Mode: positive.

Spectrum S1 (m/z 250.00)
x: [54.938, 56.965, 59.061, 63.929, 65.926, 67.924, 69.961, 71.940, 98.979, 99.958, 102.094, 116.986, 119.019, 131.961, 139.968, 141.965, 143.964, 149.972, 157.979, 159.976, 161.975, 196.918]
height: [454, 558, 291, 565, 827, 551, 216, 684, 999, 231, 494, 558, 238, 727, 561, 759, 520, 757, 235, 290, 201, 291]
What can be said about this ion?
Likely inorganic or metal-containing ion. RT 330 s.

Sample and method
Organism listed for the study: Air samples (PM2.5)
Acquired on: Q Exactive HF-X
Study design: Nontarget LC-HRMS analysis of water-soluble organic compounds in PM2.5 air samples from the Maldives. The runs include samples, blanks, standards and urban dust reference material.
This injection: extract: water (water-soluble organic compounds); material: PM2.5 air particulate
Dataset: MCOH LC-Orbitrap HRMS ESI+ WSOC Dataset
Tags: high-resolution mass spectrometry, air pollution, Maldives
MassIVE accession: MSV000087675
